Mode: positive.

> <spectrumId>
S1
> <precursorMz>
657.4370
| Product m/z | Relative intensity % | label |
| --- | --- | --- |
| 323.186 | 100 | C18H27O5+ |
| 267.122 | 87 | C14H19O5+ |
| 545.309 | 68 | C31H45O8+ loss of C8H16 |
| 489.248 | 59 | C27H37O8+ loss of C12H24 |
| 324.189 | 42 |  |
| 527.298 | 42 | C31H43O7+ loss of C8H18O |
| 655.394 | 34 |  |
| 163.112 | 34 | C11H15O+ |
| 546.315 | 33 |  |
| 268.125 | 29 |  |
| 415.172 | 28 | C23H27O7+ |
| 433.186 | 26 | C23H29O8+ |
| 490.249 | 24 |  |
| 149.058 | 24 | C9H9O2+ |
| 259.169 | 23 | C17H23O2+ |
| 219.174 | 23 | C15H23O+ |
| 463.305 | 21 | C27H43O6+ loss of C12H18O2 |
| 471.233 | 18 | C27H35O7+ loss of C12H26O |
| 528.305 | 17 |  |
| 543.274 | 16 |  |
| 379.244 | 15 | C22H35O5+ |
| 109.097 | 11 |  |
| 464.307 | 11 |  |
| 416.184 | 10 |  |
| 205.125 | 9 | C13H17O2+ |
| 639.427 | 9 | C39H59O7+ loss of H2O |
| 220.178 | 9 |  |
| 161.083 | 8 | C7H13O4+ |
Annotation: Tentatively CC(C)(C)c1cc(CCC(=O)OCC(CO)(CO)COC(=O)CCc2cc(C(C)(C)C)c(O)c(C(C)(C)C)c2)cc(C(C)(C)C)c1O (C39H60O8, [M+H]+). Likely class: Benzene and substituted derivatives. Estimated probability 0.57. Observed at 9.7 min.
Chance of each structure for C39H60O8 [M+H]+: CC(C)(C)c1cc(CCC(=O)OCC(CO)(CO)COC(=O)CCc2cc(C(C)(C)C)c(O)c(C(C)(C)C)c2)cc(C(C)(C)C)c1O: 0.57; CC(C)(C)c1cc(CCC(=O)OCC(C)(COC(=O)CCc2cc(C(C)(C)C)c(O)c(C(C)(C)C)c2)C(O)O)cc(C(C)(C)C)c1O: 0.04; not listed: 0.39

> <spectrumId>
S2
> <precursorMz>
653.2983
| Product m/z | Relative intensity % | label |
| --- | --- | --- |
| 653.297 | 100 | C37H41N4O7+ (precursor) |
| 553.276 | 23 |  |
| 566.281 | 20 |  |
| 537.246 | 18 | C32H33N4O4+ loss of C5H8O3 |
| 493.258 | 17 |  |
| 479.246 | 16 |  |
| 651.278 | 15 |  |
| 552.271 | 13 |  |
| 551.268 | 12 | C33H35N4O4+ loss of C4H6O3 |
| 567.285 | 12 |  |
| 480.243 | 11 |  |
| 568.289 | 9 |  |
| 463.307 | 8 |  |
| 548.233 | 8 |  |
| 547.228 | 8 |  |
| 139.049 | 7 | C6H7N2O2+ |
| 370.263 | 7 |  |
| 494.269 | 7 |  |
| 538.262 | 7 | C34H36NO5+ loss of C3H5N3O2 |
| 543.276 | 7 |  |
| 492.257 | 6 |  |
| 193.082 | 6 | C6H13N2O5+ |
| 193.110 | 6 | C9H13N4O+ |
| 477.235 | 6 |  |
| 168.141 | 6 |  |
| 388.194 | 6 |  |
| 109.104 | 6 |  |
| 291.222 | 5 |  |
Annotation: C37H41N4O7+; most likely C37H40N4O7 as [M+H]+. No structure assigned. A better scan would help confirm this. Estimated probability 0.73. Observed at 10.3 min.

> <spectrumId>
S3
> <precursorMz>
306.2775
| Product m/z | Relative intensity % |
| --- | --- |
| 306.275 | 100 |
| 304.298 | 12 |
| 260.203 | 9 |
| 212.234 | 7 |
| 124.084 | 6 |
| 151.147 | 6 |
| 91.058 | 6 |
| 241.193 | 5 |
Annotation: Tentative composition C18H37NNaO+. This ion alone may not settle the call. Observed at 10.5 min.

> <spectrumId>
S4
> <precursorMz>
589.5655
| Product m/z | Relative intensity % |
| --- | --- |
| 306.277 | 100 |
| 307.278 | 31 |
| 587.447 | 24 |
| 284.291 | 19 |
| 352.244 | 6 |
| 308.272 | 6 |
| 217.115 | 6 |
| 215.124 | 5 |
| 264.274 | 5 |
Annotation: Tentative composition C36H74N2NaO2+. Estimated probability 0.68. Observed at 10.5 min.

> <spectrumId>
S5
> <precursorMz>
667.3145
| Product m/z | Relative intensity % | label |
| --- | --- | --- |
| 667.314 | 100 | C38H43N4O7+ (precursor) |
| 566.288 | 61 |  |
| 567.293 | 24 |  |
| 493.257 | 24 |  |
| 537.253 | 13 |  |
| 565.290 | 12 |  |
| 551.269 | 8 |  |
| 547.233 | 8 | C33H31N4O4+ loss of C5H12O3 |
| 568.287 | 8 |  |
| 466.228 | 8 |  |
| 538.248 | 7 | C36H32N3O2+ loss of C2H11NO5 |
| 347.231 | 7 |  |
| 548.242 | 7 |  |
| 491.212 | 7 |  |
| 553.262 | 6 |  |
| 564.244 | 6 |  |
| 563.237 | 6 | C36H35O6+ loss of C2H8N4O |
| 325.146 | 6 |  |
| 494.260 | 6 |  |
| 665.452 | 6 |  |
| 133.097 | 6 | C5H13N2O2+ |
| 492.256 | 6 | C33H34NO3+ loss of C5H9N3O4 |
| 665.492 | 6 |  |
| 479.236 | 5 |  |
| 487.414 | 5 |  |
| 594.267 | 5 | C35H36N3O6+ loss of C3H7NO |
| 381.319 | 5 |  |
| 438.707 | 5 |  |
Annotation: C38H43N4O7+; most likely C38H42N4O7 as [M+H]+. No structure assigned. A better scan would help confirm this. Estimated probability 0.71. Observed at 10.6 min.

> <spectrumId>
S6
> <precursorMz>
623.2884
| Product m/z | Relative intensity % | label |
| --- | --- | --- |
| 623.288 | 100 | C36H39N4O6+ (precursor) |
| 545.254 | 54 | C34H33N4O3+ loss of C2H6O3 |
| 550.259 | 39 | C35H36NO5+ loss of CH3N3O |
| 546.260 | 35 |  |
| 320.150 | 31 | C17H22NO5+ |
| 621.389 | 26 |  |
| 551.257 | 20 | C34H35N2O5+ loss of C2H4N2O |
| 517.257 | 19 |  |
| 573.242 | 19 |  |
| 552.268 | 15 |  |
| 256.132 | 15 |  |
| 477.223 | 15 |  |
| 574.258 | 15 |  |
| 605.274 | 13 | C36H37N4O5+ loss of H2O |
| 486.214 | 12 | C32H28N3O2+ loss of C4H11NO4 |
| 452.299 | 12 |  |
| 463.195 | 11 |  |
| 159.115 | 11 | C12H15+ |
| 298.164 | 11 | C15H24NO5+ |
| 563.271 | 11 | C34H35N4O4+ loss of C2H4O2 |
| 591.257 | 11 | C35H35N4O5+ loss of CH4O |
| 535.262 | 10 | C34H35N2O4+ loss of C2H4N2O2 |
| 562.393 | 10 |  |
| 466.368 | 10 |  |
| 515.249 | 10 |  |
| 221.081 | 10 |  |
| 161.131 | 9 | C12H17+ |
| 438.806 | 9 |  |
Annotation: C36H39N4O6+; most likely C36H38N4O6 as [M+H]+. No structure assigned. Likely class: Tetrapyrroles and derivatives. A better scan would help confirm this. Estimated probability 0.84. Observed at 10.7 min.

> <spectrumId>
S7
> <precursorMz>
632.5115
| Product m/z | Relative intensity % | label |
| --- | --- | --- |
| 632.508 | 100 | C35H70NO8+ (precursor) |
| 325.238 | 44 | C19H33O4+ |
| 596.495 | 24 | C35H66NO6+ loss of 2 H2O |
| 614.506 | 22 | C35H68NO7+ loss of H2O |
| 360.277 | 17 | C19H38NO5+ |
| 306.241 | 17 | C19H32NO2+ |
| 615.504 | 15 |  |
| 326.242 | 14 |  |
| 342.266 | 13 | C19H36NO4+ |
| 311.219 | 13 | C18H31O4+ |
| 629.419 | 12 |  |
| 630.497 | 10 |  |
| 254.248 | 10 | C16H32NO+ |
| 133.102 | 10 | C10H13+ |
| 183.112 | 10 |  |
| 100.040 | 9 | C4H6NO2+ |
| 123.047 | 9 |  |
| 137.130 | 9 |  |
| 243.213 | 9 | C18H27+ |
| 630.422 | 8 |  |
| 165.089 | 8 | C10H13O2+ |
| 578.473 | 8 | C35H64NO5+ loss of 3 H2O |
| 378.271 | 8 |  |
| 372.273 | 8 | C20H38NO5+ |
| 261.218 | 7 |  |
| 280.253 | 7 |  |
| 271.179 | 7 |  |
| 573.393 | 7 |  |
Annotation: Tentative composition C35H70NO8+. Estimated probability 0.57. Observed at 11.5 min.

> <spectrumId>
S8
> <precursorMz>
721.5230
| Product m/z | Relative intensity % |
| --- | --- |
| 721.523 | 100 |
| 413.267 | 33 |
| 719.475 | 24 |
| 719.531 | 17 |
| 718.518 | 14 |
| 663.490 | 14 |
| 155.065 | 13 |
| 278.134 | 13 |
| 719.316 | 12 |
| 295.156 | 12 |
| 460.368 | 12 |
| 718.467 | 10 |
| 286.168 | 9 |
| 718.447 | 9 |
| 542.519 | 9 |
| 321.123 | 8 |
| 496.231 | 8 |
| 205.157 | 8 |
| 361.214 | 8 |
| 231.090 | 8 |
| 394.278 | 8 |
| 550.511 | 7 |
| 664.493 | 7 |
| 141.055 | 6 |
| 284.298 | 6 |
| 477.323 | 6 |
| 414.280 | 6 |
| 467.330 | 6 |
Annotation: Tentative composition C40H74NaO9+. This ion alone may not settle the call. Observed at 11.6 min.

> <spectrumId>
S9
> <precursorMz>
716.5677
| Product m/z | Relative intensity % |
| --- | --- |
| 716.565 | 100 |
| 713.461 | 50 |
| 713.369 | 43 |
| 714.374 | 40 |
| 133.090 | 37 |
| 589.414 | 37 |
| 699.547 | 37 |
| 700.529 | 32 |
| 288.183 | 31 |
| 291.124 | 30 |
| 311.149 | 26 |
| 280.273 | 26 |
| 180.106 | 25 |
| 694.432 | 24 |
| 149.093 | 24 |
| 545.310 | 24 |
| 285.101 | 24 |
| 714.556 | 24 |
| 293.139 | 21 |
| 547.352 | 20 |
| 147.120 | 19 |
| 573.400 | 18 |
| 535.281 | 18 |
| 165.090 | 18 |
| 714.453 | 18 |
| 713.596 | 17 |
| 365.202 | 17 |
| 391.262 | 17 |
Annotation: Tentative composition C40H78NO9+. A better scan would help confirm this. Observed at 11.7 min.

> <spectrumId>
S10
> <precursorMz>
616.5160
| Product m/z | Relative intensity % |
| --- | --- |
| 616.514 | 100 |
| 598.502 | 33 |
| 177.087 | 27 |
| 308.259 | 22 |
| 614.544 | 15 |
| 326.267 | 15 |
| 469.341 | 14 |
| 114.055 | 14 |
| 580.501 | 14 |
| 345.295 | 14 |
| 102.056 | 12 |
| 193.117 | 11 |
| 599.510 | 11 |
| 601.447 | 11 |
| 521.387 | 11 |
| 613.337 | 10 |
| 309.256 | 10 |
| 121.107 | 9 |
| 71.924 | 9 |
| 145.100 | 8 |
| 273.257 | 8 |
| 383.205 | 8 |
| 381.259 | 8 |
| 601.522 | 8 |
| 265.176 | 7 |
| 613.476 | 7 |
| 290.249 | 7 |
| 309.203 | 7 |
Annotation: Tentative composition C35H70NO7+. Observed at 11.8 min.

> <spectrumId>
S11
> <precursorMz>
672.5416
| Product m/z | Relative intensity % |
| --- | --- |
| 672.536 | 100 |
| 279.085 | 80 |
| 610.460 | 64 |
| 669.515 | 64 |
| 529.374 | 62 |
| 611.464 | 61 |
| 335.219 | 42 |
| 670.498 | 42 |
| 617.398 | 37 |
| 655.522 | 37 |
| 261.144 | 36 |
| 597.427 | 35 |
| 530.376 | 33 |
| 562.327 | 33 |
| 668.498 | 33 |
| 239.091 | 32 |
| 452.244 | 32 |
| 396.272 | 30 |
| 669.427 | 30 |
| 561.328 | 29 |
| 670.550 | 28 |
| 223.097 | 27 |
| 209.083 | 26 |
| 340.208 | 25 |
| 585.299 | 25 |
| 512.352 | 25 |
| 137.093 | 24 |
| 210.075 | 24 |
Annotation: Composition C38H74NO8+; not identified further. A better scan would help confirm this. Observed at 11.8 min.

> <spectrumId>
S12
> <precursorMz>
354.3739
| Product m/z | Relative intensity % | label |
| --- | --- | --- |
| 354.373 | 100 | C23H48NO+ (precursor) |
| 284.295 | 34 | C18H38NO+ loss of C5H10 |
| 285.296 | 7 |  |
| 172.169 | 4 | C10H22NO+ loss of C13H26 |
| 352.218 | 3 |  |
| 335.324 | 3 |  |
| 352.363 | 3 |  |
| 176.128 | 3 |  |
| 111.118 | 2 | C8H15+ |
| 144.134 | 2 |  |
Annotation: C23H48NO+; most likely C23H47NO as [M+H]+. No structure assigned. Estimated probability 0.74. Observed at 11.9 min.
Chance of each structure for C23H47NO [M+H]+: amylamine-C18:0, CCCCCCCCCCCCCCCCCC(=O)NCCCCC: 0.14; N-(3-methylbutyl)octadecanamide, CCCCCCCCCCCCCCCCCC(=O)NCCC(C)C: 0.04; not listed: 0.82

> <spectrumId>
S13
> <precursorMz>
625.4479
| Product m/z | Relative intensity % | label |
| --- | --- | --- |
| 347.221 | 100 | C21H31O4+ |
| 348.225 | 33 |  |
| 315.194 | 22 | C20H27O3+ |
| 147.116 | 14 | C11H15+ |
| 155.072 | 14 | C8H11O3+ |
| 161.133 | 8 | C12H17+ |
| 105.069 | 6 | C8H9+ |
| 316.196 | 6 |  |
| 625.455 | 6 |  |
| 173.135 | 5 |  |
| 349.222 | 5 |  |
| 255.178 | 5 |  |
| 227.182 | 4 | C17H23+ |
| 622.413 | 4 |  |
| 223.132 | 4 | C13H19O3+ |
| 167.066 | 4 |  |
| 119.085 | 4 | C9H11+ |
| 168.072 | 4 |  |
| 139.035 | 4 |  |
| 173.094 | 4 |  |
| 485.357 | 4 |  |
| 133.102 | 4 |  |
| 193.122 | 4 |  |
| 214.126 | 4 |  |
| 235.132 | 4 |  |
| 145.100 | 4 |  |
| 181.089 | 3 |  |
| 209.120 | 3 |  |
Annotation: Tentative composition C39H61O6+. Estimated probability 0.75. Observed at 12.1 min.

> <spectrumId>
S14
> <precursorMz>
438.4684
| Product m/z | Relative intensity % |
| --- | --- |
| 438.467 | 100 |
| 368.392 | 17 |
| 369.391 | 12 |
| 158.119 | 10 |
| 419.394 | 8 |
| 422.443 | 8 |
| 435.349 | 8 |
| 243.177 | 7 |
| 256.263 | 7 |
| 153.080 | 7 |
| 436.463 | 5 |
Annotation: [M+H]+ of C29H59NO; a weak lead is N-pentyltetracosanamide, CCCCCCCCCCCCCCCCCCCCCCCC(=O)NCCCCC or something close to it. Observed at 12.4 min.

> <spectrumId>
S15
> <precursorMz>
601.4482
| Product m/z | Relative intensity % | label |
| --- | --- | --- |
| 347.221 | 100 | C21H31O4+ |
| 348.225 | 29 |  |
| 147.118 | 16 | C11H15+ |
| 315.196 | 15 | C20H27O3+ |
| 316.199 | 7 |  |
| 283.169 | 7 | C19H23O2+ |
| 349.224 | 5 |  |
| 107.085 | 5 | C8H11+ |
| 233.117 | 4 | C14H17O3+ |
| 161.130 | 4 |  |
| 159.117 | 4 |  |
| 139.038 | 4 |  |
| 153.053 | 4 |  |
| 133.098 | 4 |  |
| 145.102 | 3 |  |
| 189.089 | 3 |  |
| 168.082 | 3 |  |
| 204.117 | 3 |  |
| 193.120 | 3 |  |
| 203.145 | 3 |  |
| 227.179 | 3 |  |
| 279.165 | 3 |  |
| 191.105 | 3 |  |
| 148.122 | 3 |  |
| 209.117 | 3 |  |
| 215.109 | 2 |  |
| 255.172 | 2 |  |
| 169.088 | 2 |  |
Annotation: Tentative composition C37H61O6+. Estimated probability 0.65. Observed at 12.5 min.

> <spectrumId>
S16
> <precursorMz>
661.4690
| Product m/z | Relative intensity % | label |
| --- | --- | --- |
| 661.465 | 100 | C37H66NaO8+ (precursor) |
| 549.339 | 18 | C29H50NaO8+ loss of C8H16 |
| 225.076 | 16 |  |
| 437.215 | 7 | C21H34NaO8+ |
| 489.318 | 7 | C27H46NaO6+ loss of C10H20O2 |
| 550.342 | 5 |  |
| 207.064 | 4 |  |
| 377.193 | 4 | C19H30NaO6+ |
| 601.442 | 4 | C35H62NaO6+ loss of C2H4O2 |
| 659.507 | 3 |  |
| 658.500 | 3 |  |
| 179.070 | 2 |  |
| 602.443 | 2 |  |
| 226.078 | 2 |  |
| 490.322 | 2 |  |
| 197.080 | 2 |  |
| 419.202 | 2 | C21H32NaO7+ |
| 438.217 | 2 |  |
| 265.065 | 1 |  |
| 546.374 | 1 |  |
| 551.348 | 1 |  |
| 161.059 | 1 | C10H9O2+ |
| 378.197 | 1 |  |
| 151.075 | 1 | C9H11O2+ |
| 325.089 | 1 |  |
| 434.249 | 1 |  |
| 189.053 | 1 |  |
| 208.068 | 1 |  |
Annotation: Tentative composition C37H66NaO8+. Estimated probability 0.57. Observed at 13.0 min.

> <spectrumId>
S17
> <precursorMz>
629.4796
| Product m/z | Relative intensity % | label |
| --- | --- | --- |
| 347.220 | 100 | C21H31O4+ |
| 348.224 | 24 |  |
| 629.471 | 13 | C39H65O6+ (precursor) |
| 627.495 | 13 |  |
| 315.195 | 13 | C20H27O3+ |
| 147.118 | 12 | C11H15+ |
| 316.196 | 9 |  |
| 349.225 | 9 |  |
| 199.142 | 9 |  |
| 185.132 | 8 | C14H17+ |
| 626.472 | 7 |  |
| 163.946 | 7 |  |
| 593.506 | 7 |  |
| 627.284 | 7 |  |
| 148.123 | 6 |  |
| 194.126 | 6 |  |
| 153.054 | 5 | C8H9O3+ |
| 237.164 | 5 | C18H21+ |
| 155.073 | 5 |  |
| 247.139 | 5 |  |
| 283.167 | 5 | C19H23O2+ |
| 125.090 | 4 |  |
| 626.549 | 4 |  |
Annotation: Tentative composition C39H65O6+. A better scan would help confirm this. Estimated probability 0.75. Observed at 13.3 min.

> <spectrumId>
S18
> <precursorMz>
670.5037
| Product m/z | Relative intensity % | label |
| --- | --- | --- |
| 670.503 | 100 | C41H68NO6+ (precursor) |
| 558.378 | 32 | C33H52NO6+ loss of C8H16 |
| 446.249 | 24 | C25H36NO6+ |
| 559.377 | 21 |  |
| 334.124 | 8 |  |
| 447.254 | 8 |  |
| 560.391 | 5 | C33H54NO6+ loss of C8H14 |
| 200.987 | 3 |  |
| 325.781 | 3 |  |
| 470.522 | 3 |  |
| 335.125 | 3 |  |
| 118.116 | 3 |  |
| 667.377 | 3 |  |
| 668.570 | 3 |  |
| 561.372 | 3 |  |
| 239.090 | 3 | C12H15O5+ |
| 429.243 | 3 |  |
| 667.586 | 3 |  |
| 428.240 | 2 | C25H34NO5+ |
| 395.228 | 2 |  |
| 668.614 | 2 |  |
| 667.518 | 2 |  |
Annotation: Tentative composition C41H68NO6+. This ion alone may not settle the call. Estimated probability 0.73. Observed at 13.3 min.

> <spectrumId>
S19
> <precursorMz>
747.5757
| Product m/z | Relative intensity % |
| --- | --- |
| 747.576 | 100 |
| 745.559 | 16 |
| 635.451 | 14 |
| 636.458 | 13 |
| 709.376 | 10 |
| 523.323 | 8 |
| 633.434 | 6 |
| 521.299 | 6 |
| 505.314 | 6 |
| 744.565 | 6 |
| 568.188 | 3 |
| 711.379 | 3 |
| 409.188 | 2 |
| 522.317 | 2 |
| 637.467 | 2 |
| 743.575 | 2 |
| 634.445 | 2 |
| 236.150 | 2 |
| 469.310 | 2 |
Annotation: Tentative composition C41H81NO8P+. What was isolated is the M+1 isotope of that ion. Estimated probability 0.57. Observed at 13.6 min.

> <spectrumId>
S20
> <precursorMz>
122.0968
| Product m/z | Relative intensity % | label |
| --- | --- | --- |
| 122.097 | 100 | C8H12N+ (precursor) |
| 107.073 | 70 |  |
| 106.066 | 38 | C7H8N+ loss of CH4 |
| 105.952 | 7 |  |
| 108.074 | 7 |  |
| 53.984 | 6 |  |
| 103.054 | 6 |  |
| 120.081 | 5 |  |
| 103.952 | 4 |  |
| 94.062 | 4 |  |
Annotation: Tentatively N,N-Dimethylaniline, CN(C)c1ccccc1 (C8H11N, [M+H]+). Likely class: Pyridines and derivatives. Estimated probability 0.58. Observed at 14.1 min.
Chance of each structure for C8H11N [M+H]+: N,N-Dimethylaniline, CN(C)c1ccccc1: 0.58; 2,4,6-Trimethylpyridine, Cc1cc(C)nc(C)c1: 0.05; not listed: 0.37

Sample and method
Species: Cyanobacteria
Instrument: maXis
Preparation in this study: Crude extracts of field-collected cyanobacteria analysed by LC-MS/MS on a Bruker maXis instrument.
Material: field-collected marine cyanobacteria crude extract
Method: maXis LC-MS/MS
Study: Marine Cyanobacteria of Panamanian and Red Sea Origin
